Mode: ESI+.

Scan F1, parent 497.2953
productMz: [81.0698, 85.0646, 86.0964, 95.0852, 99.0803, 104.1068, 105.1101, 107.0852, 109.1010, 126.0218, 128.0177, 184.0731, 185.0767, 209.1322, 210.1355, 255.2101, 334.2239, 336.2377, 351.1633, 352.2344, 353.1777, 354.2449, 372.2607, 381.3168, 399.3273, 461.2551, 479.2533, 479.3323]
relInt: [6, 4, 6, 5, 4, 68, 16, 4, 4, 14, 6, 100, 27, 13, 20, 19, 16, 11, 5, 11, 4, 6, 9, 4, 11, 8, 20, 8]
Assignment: By mass alone: 104.1068 C5H14NO+, 86.0964 C5H12N+, 81.0698 C6H9+. Often a marker: 104.1068 (choline); isomers are possible. No confident formula. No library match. Elutes at 12.2 min.

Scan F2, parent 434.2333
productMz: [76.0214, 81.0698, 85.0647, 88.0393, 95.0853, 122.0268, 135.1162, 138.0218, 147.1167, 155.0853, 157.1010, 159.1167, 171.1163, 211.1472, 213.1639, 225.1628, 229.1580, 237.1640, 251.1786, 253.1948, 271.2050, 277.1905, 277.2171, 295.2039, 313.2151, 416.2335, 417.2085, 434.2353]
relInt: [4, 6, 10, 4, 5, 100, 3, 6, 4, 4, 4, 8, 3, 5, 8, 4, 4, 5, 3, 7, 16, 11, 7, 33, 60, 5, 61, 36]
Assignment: By mass alone: 159.1167 C12H15+, 85.0647 C5H9O+, 81.0698 C6H9+. No confident formula. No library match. Elutes at 12.1 min.

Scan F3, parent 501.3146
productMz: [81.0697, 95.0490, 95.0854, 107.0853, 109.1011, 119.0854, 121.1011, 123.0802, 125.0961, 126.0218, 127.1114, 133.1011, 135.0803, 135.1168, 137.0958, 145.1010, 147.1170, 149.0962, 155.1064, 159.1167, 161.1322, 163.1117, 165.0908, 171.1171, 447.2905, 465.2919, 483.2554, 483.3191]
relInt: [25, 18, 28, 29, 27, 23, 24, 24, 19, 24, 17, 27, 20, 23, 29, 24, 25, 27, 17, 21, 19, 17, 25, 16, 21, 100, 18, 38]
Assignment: By mass alone: 137.0958 C9H13O+, 107.0853 C8H11+, 95.0854 C7H11+. No confident formula. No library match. Elutes at 12.2 min.

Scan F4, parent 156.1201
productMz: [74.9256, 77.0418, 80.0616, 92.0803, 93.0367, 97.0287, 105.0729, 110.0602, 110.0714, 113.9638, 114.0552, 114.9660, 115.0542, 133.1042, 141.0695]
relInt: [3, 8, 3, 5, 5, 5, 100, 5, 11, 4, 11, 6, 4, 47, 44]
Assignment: No confident formula. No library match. Elutes at 12.0 min.

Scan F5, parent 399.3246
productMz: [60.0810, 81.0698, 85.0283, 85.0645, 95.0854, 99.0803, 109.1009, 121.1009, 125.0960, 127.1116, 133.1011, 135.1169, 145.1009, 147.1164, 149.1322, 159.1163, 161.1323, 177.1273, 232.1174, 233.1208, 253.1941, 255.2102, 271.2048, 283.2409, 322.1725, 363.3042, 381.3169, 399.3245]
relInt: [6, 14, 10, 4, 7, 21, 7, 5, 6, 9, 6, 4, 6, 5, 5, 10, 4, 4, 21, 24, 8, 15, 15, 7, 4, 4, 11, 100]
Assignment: Neutral losses: 2 H2O to 363.3042. Assigned ions: 271.2048 C19H27O+, 255.2102 C19H27+, 99.0803 C6H11O+, 81.0698 C6H9+. The ion is C27H43O2+. Class: Steroids and steroid derivatives. Elutes at 12.0 min.

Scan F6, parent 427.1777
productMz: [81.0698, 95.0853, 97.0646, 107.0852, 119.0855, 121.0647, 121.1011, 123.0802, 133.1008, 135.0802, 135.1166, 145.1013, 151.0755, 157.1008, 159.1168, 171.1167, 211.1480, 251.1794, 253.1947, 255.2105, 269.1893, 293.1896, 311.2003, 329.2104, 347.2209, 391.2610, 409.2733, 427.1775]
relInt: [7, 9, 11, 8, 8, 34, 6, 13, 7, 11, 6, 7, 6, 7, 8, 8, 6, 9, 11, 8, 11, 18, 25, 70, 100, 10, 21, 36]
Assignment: Neutral losses: SO3 to 347.2209. Fragments: 347.2209 C21H31O4+, 329.2104 C21H29O3+. Best ion formula, uncertain: C21H31O7S+. Class: Steroids and steroid derivatives. Elutes at 12.3 min.
Ranked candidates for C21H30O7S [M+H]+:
- 0.37 CC12CCC(=O)C=C1CCC1C2C(O)CC2(C)C(C(=O)COS(=O)(=O)O)CCC12
- 0.63 something else

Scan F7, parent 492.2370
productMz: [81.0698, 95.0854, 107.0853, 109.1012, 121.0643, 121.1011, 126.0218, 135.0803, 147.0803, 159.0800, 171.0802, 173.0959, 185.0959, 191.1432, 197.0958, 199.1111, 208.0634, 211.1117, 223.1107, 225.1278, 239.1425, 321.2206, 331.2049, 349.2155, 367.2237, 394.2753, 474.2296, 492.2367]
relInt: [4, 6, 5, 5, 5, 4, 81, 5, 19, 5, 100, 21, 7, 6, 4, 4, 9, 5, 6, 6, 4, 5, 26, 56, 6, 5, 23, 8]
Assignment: By mass alone: 121.0643 C8H9O+, 109.1012 C8H13+, 95.0854 C7H11+. Candidate ion formulas, none certain: C21H38N3O8S+ (91% of fragment height). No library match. Elutes at 12.1 min.

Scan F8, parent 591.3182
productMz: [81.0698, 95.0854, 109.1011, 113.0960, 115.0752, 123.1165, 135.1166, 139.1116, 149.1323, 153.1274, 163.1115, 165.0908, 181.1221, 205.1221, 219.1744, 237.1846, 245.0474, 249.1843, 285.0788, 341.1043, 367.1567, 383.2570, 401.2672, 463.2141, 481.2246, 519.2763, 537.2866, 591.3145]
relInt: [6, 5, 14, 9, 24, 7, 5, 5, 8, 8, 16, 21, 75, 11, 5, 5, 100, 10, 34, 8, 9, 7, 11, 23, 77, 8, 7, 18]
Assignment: By mass alone: 163.1115 C11H15O+, 115.0752 C6H11O2+, 109.1011 C8H13+. No confident formula. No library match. Elutes at 12.3 min.

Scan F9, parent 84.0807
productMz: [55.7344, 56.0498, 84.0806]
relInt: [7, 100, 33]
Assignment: Neutral losses: C2H4 to 56.0498. C5H10N+; most likely C5H9N as [M+H]+. No structure assigned. A better scan would help confirm this. Elutes at 12.1 min.

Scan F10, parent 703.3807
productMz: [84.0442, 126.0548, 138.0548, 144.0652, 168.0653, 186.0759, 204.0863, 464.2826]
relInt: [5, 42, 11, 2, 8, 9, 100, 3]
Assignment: Assigned ions: 204.0863 C8H14NO5+, 138.0548 C7H8NO2+, 126.0548 C6H8NO2+. [M+H]+ of C34H58N2O11S; a weak lead is CC(=O)NC1C(OC2CCC3(C)C(C2)CC(O)C2C3CCC3(C)C(C(C)CCC(=O)NCCS(=O)(=O)O)CCC23)OC(CO)C(O)C1O or something close to it. Class: Steroids and steroid derivatives. Elutes at 12.1 min.
Ranked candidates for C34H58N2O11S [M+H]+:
- 0.36 CC(=O)NC1C(OC2CCC3(C)C(C2)CC(O)C2C3CCC3(C)C(C(C)CCC(=O)NCCS(=O)(=O)O)CCC23)OC(CO)C(O)C1O
- 0.10 CC(=O)NC1C(OC2CCC3(C)C(CCC4C3CC(O)C3(C)C(C(C)CCC(=O)NCCS(=O)(=O)O)CCC43)C2)OC(CO)C(O)C1O
- 0.05 CC(=O)NC1C(OC2CC3CC(O)CCC3(C)C3CCC4(C)C(C(C)CCC(=O)NCCS(=O)(=O)O)CCC4C23)OC(CO)C(O)C1O (in silico)
- 0.49 something else

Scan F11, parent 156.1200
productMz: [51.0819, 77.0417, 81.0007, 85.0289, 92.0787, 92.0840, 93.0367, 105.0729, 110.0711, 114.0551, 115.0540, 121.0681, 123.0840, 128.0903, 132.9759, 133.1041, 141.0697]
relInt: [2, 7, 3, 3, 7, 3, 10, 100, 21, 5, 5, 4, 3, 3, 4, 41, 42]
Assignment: No confident formula. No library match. Elutes at 12.4 min.

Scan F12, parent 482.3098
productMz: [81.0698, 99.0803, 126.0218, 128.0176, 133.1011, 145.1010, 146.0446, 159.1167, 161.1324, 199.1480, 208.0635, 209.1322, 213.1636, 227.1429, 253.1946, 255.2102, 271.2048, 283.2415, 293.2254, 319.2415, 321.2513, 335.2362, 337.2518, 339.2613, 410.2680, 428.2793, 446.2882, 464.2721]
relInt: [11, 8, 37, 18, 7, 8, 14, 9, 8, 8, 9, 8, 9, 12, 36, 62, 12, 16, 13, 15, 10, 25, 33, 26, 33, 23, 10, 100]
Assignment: Neutral losses: 3 H2O to 428.2793. By mass alone: 159.1167 C12H15+, 146.0446 C5H8NO4+, 81.0698 C6H9+. No confident formula. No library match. Elutes at 12.4 min.

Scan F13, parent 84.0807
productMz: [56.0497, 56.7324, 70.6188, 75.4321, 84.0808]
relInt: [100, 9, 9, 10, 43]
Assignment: Neutral losses: C2H4 to 56.0497. C5H10N+; most likely C5H9N as [M+H]+. No structure assigned. A better scan would help confirm this. Elutes at 12.4 min.
Ranked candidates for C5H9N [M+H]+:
- 0.31 Pentanenitrile, CCCCC#N
- 0.05 2-Methylbutyronitrile, CCC(C)C#N
- 0.04 1-methyl-1-azaspiro[2.2]pentane, CN1CC12CC2
- 0.60 something else

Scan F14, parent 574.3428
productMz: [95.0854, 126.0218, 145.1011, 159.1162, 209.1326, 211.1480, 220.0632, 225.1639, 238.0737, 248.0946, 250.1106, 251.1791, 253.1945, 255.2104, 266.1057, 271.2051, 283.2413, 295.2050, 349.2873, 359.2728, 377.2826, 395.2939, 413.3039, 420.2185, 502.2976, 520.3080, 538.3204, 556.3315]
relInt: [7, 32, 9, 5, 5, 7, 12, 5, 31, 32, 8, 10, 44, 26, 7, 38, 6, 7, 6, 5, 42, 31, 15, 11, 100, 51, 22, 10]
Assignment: Main product ions: 520.3080 C29H46NO5S+, 502.2976 C29H44NO4S+, 377.2826 C27H37O+, 271.2051 C19H27O+, 253.1945 C19H25+, 248.0946 C10H18NO4S+. [M+H]+ of C29H51NO8S; probably CC(CCC(O)C(C)C(=O)NCCS(=O)(=O)O)C1CCC2C3C(O)CC4CC(O)CCC4(C)C3CC(O)C12C or a near isomer. Elutes at 12.1 min.

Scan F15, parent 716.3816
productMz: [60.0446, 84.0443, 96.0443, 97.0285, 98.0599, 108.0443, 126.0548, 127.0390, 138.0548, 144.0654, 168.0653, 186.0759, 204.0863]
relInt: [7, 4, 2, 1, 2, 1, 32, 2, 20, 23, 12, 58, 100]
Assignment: Fragment formulas: 204.0863 C8H14NO5+, 186.0759 C8H12NO4+, 144.0654 C6H10NO3+, 126.0548 C6H8NO2+. Best ion formula, uncertain: C35H58NO14+. Elutes at 12.2 min.

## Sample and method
Species: Homo sapiens
Preparation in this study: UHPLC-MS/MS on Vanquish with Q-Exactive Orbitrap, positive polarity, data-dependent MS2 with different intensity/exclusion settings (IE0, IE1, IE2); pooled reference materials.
Sample metadata: material: meconium; method: LC-MS/MS positive, data-dependent MS2 setting IE2
Study: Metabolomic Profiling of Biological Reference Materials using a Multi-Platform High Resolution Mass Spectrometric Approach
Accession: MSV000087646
